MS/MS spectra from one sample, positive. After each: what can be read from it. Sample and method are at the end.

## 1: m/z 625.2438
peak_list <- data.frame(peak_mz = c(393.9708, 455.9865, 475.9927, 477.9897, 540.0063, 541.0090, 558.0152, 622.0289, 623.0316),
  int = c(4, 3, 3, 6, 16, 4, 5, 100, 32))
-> Best ion formula, uncertain: C30H41O14+. A better scan would help confirm this. Some main peaks are unassigned, so the spectrum may be mixed. Eluted at 3.1 min.

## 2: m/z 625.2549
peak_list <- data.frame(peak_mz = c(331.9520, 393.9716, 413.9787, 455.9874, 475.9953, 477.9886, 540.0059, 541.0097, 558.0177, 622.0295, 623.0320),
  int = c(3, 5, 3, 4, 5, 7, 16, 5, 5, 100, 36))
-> Best ion formula, uncertain: C36H37N2O8+. Some main peaks are unassigned, so the spectrum may be mixed. Eluted at 9.1 min.

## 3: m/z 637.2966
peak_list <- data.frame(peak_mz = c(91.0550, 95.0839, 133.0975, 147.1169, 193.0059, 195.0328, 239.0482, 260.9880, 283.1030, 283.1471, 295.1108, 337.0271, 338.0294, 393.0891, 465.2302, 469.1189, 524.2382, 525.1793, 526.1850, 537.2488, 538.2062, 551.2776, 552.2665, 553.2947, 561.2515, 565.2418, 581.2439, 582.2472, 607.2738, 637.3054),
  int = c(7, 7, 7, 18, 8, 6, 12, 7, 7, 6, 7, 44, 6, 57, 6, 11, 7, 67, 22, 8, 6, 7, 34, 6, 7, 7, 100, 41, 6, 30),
  ann = c("C7H7+", "C7H11+", NA, "C11H15+", "C9H6O3P+", "C6H13O3P2+", NA, "C12H7O3P2+", NA, NA, NA, NA, NA, "C15H23O8P2+", NA, "C21H27O8P2+", NA, "C25H35O8P2+", NA, "C28H43O6P2+", NA, NA, NA, NA, "C30H43O6P2+", "C29H43O7P2+", "C29H43O8P2+", NA, NA, "C33H51O8P2+ (precursor)"))
-> Best ion formula, uncertain: C33H51O8P2+. (p = 0.58). Eluted at 9.7 min.
Possible structures for C33H50O8P2 [M+H]+ (probability): CC(C)(C)c1ccc(OP2(=O)OCC3(CO2)COP(=O)(Oc2ccc(C(C)(C)C)cc2C(C)(C)C)OC3)c(C(C)(C)C)c1: 0.28; other: 0.72

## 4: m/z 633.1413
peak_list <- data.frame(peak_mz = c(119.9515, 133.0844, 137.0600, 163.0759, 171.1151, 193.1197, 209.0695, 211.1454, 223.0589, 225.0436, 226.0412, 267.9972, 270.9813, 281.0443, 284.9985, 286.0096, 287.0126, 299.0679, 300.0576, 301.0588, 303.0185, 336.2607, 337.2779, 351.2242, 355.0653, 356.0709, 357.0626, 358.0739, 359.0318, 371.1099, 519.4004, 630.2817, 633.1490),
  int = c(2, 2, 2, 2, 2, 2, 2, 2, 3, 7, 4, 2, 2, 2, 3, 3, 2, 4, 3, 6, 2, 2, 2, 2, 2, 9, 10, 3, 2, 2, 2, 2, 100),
  ann = c(NA, "C6H13O3+", "C8H9O2+", "C10H11O2+", NA, "C10H18NaO2+", NA, NA, NA, NA, NA, NA, NA, NA, NA, NA, NA, NA, NA, NA, NA, NA, NA, NA, NA, NA, NA, NA, NA, NA, NA, NA, "C27H30NaO16+ (precursor)"))
-> Likely formula C27H30O16 ([M+Na]+, ion C27H30NaO16+). Another ion of the same compound would help confirm this. (p = 0.70). Eluted at 11.4 min.

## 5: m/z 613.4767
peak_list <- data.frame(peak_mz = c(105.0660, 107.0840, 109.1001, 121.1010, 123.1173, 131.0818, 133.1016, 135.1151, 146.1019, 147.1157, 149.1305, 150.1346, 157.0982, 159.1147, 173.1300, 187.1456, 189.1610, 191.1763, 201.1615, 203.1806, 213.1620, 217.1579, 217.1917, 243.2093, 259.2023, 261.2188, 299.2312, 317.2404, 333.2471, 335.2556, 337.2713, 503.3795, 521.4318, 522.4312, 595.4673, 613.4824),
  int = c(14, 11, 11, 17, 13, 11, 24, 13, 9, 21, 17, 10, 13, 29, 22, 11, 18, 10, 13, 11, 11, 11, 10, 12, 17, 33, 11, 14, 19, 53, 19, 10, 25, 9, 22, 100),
  ann = c(NA, "C8H11+", "C8H13+", "C9H13+", "C9H15+", NA, "C10H13+", "C10H15+", NA, "C11H15+", "C11H17+", NA, NA, NA, NA, NA, NA, NA, "C15H21+", "C15H23+", "C16H21+", "C15H21O+", NA, "C18H27+", NA, "C18H29O+", NA, NA, NA, "C21H35O3+", "C21H37O3+", NA, "C36H57O2+", NA, "C39H63O4+", "C39H65O5+ (precursor)"))
-> Best ion formula, uncertain: C39H65O5+. (p = 0.56). Eluted at 11.5 min.

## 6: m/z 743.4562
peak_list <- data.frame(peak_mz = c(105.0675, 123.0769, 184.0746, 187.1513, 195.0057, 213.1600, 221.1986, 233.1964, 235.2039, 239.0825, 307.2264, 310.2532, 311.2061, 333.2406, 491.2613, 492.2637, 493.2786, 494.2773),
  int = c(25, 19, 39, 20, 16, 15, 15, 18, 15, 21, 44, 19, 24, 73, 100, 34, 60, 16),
  ann = c("C3H9N2O2+", "C3H11N2O3+", NA, NA, NA, "C11H21N2O2+", "C14H25N2+", NA, NA, NA, NA, NA, NA, NA, NA, NA, NA, NA))
-> Best ion formula, uncertain: C38H68N2O10P+. A better scan would help confirm this. (p = 0.70). Eluted at 11.7 min.

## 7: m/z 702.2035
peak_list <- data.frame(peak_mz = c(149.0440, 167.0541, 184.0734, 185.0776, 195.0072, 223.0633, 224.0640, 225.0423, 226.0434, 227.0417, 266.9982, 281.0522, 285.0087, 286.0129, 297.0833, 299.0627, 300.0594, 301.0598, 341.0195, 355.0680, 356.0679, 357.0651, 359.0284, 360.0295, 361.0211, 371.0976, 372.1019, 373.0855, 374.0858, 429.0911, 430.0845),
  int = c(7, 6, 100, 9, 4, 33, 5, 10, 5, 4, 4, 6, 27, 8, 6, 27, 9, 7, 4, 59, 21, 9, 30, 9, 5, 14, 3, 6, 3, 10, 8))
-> Likely siloxane background ion. (p = 0.95). Eluted at 12.6 min.

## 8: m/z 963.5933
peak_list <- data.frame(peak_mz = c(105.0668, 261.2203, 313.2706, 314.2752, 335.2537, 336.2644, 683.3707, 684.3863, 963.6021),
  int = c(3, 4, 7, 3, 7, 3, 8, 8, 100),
  ann = c(NA, "C18H29O+", "C19H37O3+", NA, NA, NA, NA, NA, "C53H88O13P+ (precursor)"))
-> Tentatively the lipid PI 44:8 (C53H87O13P, [M+H]+). (p = 0.59). Eluted at 13.0 min.

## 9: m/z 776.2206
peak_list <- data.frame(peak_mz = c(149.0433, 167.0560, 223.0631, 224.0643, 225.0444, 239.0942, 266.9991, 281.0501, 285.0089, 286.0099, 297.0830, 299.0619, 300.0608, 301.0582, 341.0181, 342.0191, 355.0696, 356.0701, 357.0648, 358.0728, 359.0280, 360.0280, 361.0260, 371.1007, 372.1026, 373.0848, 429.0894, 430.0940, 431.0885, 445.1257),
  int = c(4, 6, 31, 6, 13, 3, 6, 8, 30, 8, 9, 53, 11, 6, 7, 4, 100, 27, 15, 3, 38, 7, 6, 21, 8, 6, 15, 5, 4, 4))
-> Likely siloxane background ion. (p = 0.95). Eluted at 13.5 min.

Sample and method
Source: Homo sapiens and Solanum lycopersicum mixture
Instrument: maXis
Run details: serum percent: 50; extract: 70/30 methanol/water, SPE Oasis HLB; material: mixture of human serum (NIST SRM 1950), human fecal extracts and tomato seedling extract
Title: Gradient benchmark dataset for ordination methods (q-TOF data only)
